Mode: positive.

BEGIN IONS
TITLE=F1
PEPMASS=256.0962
115.0551 6 C9H7+ loss of C6H7NO3
129.0690 5 C10H9+ loss of C5H5NO3
143.0502 10 C10H7O+ loss of C5H7NO2
154.0653 6 C11H8N+ loss of C4H6O3
171.0443 51 C11H7O2+ loss of C4H7NO
172.0474 6
181.0627 6
182.0600 100 C12H8NO+ loss of C3H6O2
183.0663 26
184.0723 5
199.0748 16 C13H11O2+ loss of C2H3NO
209.0461 4
227.0563 6
228.0638 11 C13H10NO3+ loss of C2H4
256.0969 5 C15H14NO3+ (precursor)
END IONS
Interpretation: Likely formula C15H13NO3 ([M+H]+, ion C15H14NO3+). Retention 6.3 min.

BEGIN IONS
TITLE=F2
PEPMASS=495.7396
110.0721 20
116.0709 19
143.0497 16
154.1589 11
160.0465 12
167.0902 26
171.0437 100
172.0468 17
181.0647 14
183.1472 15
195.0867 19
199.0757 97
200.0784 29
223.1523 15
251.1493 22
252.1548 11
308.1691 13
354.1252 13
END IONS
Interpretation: Fragments with one fitting formula: 154.1589 C10H20N+, 116.0709 C5H10NO2+. Retention 6.1 min.

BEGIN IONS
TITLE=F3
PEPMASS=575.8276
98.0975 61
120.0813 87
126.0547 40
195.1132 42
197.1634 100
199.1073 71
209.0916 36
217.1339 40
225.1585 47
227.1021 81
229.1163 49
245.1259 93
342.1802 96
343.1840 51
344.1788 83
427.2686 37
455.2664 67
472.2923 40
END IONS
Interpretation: Fragments with one fitting formula: 98.0975 C6H12N+. Retention 5.8 min.

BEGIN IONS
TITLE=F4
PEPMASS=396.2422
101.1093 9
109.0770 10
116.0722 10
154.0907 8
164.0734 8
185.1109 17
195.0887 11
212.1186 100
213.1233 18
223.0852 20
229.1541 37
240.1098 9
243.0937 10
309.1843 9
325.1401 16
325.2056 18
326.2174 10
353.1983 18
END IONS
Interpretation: Fragments with one fitting formula: 116.0722 C5H10NO2+, 109.0770 C6H9N2+, 101.1093 C5H13N2+. Retention 5.8 min.

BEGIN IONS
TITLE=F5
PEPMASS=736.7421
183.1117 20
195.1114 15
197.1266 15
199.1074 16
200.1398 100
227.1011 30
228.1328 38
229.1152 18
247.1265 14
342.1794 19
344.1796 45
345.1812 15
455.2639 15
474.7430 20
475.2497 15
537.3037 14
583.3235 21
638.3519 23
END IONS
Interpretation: Not annotated. Retention 5.7 min.

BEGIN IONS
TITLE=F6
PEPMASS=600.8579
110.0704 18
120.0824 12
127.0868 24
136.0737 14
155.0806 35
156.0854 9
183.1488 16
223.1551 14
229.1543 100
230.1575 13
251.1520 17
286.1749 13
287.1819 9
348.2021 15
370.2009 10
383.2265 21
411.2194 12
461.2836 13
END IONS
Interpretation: No confident match or formula. Retention 5.7 min.

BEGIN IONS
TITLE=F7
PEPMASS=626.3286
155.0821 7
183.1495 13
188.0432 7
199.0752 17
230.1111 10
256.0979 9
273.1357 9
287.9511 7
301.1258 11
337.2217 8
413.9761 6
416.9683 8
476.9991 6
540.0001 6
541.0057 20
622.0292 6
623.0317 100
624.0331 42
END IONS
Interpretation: Tentative composition C31H44N7O7+. Some main peaks are unassigned, so the spectrum may be mixed. Retention 6.2 min.

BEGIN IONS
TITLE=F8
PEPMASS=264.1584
76.0881 6
99.0807 9 C6H11O+ loss of C9H11NO2
103.0533 7 C8H7+ loss of C7H15NO3
103.0700 8
105.9021 9
110.0726 11
120.0808 100 C8H10N+ loss of C7H12O3
121.0823 21
132.0648 7 C5H10NO3+ loss of C10H12
151.0900 8
154.9457 7
158.9376 8
161.1027 6
166.0450 8
166.0883 13 C9H12NO2+ loss of C6H10O
204.8350 7
231.0717 9
241.0432 6
END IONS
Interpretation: Tentatively Phe-C6:0, CCCCCC(=O)NC(Cc1ccccc1)C(=O)O or a related isomer (C15H21NO3, [M+H]+). Class: Carboxylic acids and derivatives. Retention 6.0 min.
Candidates for C15H21NO3 [M+H]+, with the chance of each: Phe-C6:0, CCCCCC(=O)NC(Cc1ccccc1)C(=O)O: 22% | 2-(4-methylpentanoylamino)-3-phenylpropanoic acid, CC(C)CCC(=O)NC(Cc1ccccc1)C(=O)O: 13% | something else: 65%

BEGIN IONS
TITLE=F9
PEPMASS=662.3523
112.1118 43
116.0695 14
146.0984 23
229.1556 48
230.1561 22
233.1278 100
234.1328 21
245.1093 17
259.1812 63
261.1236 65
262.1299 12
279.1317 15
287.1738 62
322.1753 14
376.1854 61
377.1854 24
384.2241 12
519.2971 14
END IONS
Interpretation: Fragments with one fitting formula: 116.0695 C5H10NO2+, 112.1118 C7H14N+. Retention 5.7 min.

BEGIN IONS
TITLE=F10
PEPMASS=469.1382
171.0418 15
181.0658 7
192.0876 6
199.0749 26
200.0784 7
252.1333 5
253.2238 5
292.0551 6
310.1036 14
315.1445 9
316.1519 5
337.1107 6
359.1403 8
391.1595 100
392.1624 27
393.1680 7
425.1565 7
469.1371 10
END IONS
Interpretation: Tentative composition C22H26N2NaO6S+. Another ion of the same compound would help confirm this. Retention 6.2 min.

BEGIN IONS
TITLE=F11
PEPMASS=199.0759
98.0636 5
115.0553 100 C9H7+ loss of C4H4O2
116.0595 9
143.0488 57 C10H7O+ loss of C3H4O
144.0523 6
152.0582 5
154.0734 6
171.0448 57 C11H7O2+ loss of C2H4
172.0463 7
181.0606 5
197.1343 4
END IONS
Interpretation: Likely formula C13H10O2 ([M+H]+, ion C13H11O2+). A better scan would help confirm this. Retention 6.3 min.

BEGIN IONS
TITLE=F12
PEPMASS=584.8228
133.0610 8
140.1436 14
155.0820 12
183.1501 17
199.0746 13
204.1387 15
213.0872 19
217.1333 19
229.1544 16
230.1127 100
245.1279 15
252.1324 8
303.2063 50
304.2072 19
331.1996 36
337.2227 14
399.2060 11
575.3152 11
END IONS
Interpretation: Fragments with one fitting formula: 140.1436 C9H18N+. Retention 5.8 min.

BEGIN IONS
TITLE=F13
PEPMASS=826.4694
112.1127 12 C7H14N+
140.1442 15 C9H18N+
211.1818 23 C12H23N2O+
217.1335 18 C13H17N2O+
227.1026 39
229.1214 9
230.1213 9
239.1752 100 C13H23N2O2+
240.1772 12
245.1251 26 C9H17N4O4+
246.1352 9
336.2252 20 C13H30N5O5+
344.1801 87
345.1822 17
455.3011 21
483.2946 28
588.2986 54
826.4695 20 C42H64N7O10+ (precursor)
END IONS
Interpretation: Likely formula C42H63N7O10 ([M+H]+, ion C42H64N7O10+). Class: Carboxylic acids and derivatives. Retention 5.9 min.

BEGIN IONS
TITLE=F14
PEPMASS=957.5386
229.1536 40
245.1274 11
286.1736 24 C8H24N5O6+
303.2062 33
331.2012 59
332.2039 28
383.2279 100
384.2307 22
399.2012 22
428.2592 15
429.2551 11
547.3219 8
575.3236 28
576.3317 10
627.3485 53
628.3502 28
729.3817 8
957.5410 40 C51H73N8O10+ (precursor)
END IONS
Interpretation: Likely formula C51H72N8O10 ([M+H]+, ion C51H73N8O10+). A better scan would help confirm this. Retention 6.2 min.

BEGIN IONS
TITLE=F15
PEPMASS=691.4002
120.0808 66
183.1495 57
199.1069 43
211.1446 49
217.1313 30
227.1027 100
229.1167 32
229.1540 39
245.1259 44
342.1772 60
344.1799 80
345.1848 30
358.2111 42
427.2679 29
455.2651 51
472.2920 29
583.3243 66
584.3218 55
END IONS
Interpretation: Unknown. Retention 5.8 min.

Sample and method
Organism: Staphylococcus aureus
Instrument: maxis
Preparation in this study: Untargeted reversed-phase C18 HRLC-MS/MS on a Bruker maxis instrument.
Study design: Untargeted metabolomics of two growth media, cation-adjusted Mueller-Hinton broth and RPMI, each with or without Staphylococcus aureus. The design compares culture against medium-only controls in each medium.
Sample metadata: medium: CA-MHB
Data set: UCSD U01 iARM Preliminary Metabolomics Untargeted RP-C18
Tags: UCSD U01
